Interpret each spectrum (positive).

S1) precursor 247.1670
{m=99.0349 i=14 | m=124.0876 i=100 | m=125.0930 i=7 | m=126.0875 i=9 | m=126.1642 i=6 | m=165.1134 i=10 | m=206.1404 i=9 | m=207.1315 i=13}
Best ion formula, uncertain: C12H19N6+. A better scan would help confirm this. Eluted at 595 s.
Assigned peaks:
  124.0876: C6H10N3+
  165.1134: C8H13N4+ (C4H6N2 lost)
  206.1404: C10H16N5+ (C2H3N lost)

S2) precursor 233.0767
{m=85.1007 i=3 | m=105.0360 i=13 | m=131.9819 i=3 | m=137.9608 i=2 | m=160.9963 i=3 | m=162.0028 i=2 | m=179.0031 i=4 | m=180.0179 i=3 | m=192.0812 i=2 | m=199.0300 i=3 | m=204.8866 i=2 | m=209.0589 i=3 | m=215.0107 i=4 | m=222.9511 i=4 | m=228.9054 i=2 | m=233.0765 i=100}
Best ion formula, uncertain: C11H14NaO4+. This ion alone may not settle the call. Eluted at 601 s.

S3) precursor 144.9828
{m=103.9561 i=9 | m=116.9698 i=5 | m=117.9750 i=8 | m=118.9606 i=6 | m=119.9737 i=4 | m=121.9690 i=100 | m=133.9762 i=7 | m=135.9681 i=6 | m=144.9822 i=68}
Best ion formula, uncertain: C5H2N2NaS+. A better scan would help confirm this. Some main peaks are unassigned, so the spectrum may be mixed. Eluted at 597 s.

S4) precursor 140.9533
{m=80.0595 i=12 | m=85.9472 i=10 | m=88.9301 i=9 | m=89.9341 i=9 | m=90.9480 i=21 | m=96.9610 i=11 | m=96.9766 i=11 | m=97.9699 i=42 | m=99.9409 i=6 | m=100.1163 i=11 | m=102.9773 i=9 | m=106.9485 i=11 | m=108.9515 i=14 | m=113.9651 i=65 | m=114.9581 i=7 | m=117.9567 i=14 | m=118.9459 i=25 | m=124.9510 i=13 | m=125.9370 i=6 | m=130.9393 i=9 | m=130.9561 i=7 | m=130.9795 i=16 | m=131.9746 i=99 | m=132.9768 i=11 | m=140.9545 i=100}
Likely inorganic or metal-containing ion. A better scan would help confirm this. Eluted at 598 s.

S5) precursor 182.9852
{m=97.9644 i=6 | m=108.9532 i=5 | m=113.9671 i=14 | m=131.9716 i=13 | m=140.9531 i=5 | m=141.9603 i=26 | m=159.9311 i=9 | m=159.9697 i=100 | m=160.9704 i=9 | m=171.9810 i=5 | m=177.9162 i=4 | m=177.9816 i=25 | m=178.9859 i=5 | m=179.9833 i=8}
Likely inorganic or metal-containing ion. Eluted at 600 s.

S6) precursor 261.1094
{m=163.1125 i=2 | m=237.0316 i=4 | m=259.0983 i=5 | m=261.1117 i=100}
Ion formula C13H18NaO4+; adduct and structure open. This ion alone may not settle the call. Eluted at 584 s.

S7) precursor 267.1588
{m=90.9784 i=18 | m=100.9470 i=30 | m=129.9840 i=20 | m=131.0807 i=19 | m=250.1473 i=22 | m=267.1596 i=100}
Ion formula C15H23O4+; adduct and structure open. A better scan would help confirm this. Eluted at 595 s.

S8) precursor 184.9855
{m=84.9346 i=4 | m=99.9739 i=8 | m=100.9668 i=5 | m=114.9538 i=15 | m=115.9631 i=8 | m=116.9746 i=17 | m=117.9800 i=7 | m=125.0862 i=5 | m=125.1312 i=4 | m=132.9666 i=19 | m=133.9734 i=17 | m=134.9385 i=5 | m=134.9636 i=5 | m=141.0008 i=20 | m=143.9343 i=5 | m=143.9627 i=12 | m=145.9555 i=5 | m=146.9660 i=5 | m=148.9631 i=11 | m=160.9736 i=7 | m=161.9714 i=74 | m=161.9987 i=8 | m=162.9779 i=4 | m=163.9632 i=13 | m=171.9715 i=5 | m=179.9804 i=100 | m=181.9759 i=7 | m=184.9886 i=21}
Likely inorganic or metal-containing ion. Eluted at 597 s.

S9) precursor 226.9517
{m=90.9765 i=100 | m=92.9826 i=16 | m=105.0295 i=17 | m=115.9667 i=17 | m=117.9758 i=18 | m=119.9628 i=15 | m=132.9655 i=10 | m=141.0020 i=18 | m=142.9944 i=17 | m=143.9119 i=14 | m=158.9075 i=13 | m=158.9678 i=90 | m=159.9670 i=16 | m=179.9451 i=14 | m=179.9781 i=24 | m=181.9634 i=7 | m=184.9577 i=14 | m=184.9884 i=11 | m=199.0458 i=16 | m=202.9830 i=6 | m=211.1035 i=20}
Reads as salt cluster ion (C3HO4F3Na3+). A better scan would help confirm this. Eluted at 596 s.

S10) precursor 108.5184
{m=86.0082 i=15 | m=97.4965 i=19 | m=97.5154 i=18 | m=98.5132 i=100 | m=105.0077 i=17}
Likely inorganic or metal-containing ion. A better scan would help confirm this. Eluted at 599 s.

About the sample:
Organism or sample type: Homo sapiens
Mass spectrometer: maXis
Study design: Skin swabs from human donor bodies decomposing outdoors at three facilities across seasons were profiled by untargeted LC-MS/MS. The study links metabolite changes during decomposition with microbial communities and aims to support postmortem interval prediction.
Material: skin swab
Extract: 80% methanol
Clinical group: deceased
Treatment: decomposition of donor body outdoors
Method: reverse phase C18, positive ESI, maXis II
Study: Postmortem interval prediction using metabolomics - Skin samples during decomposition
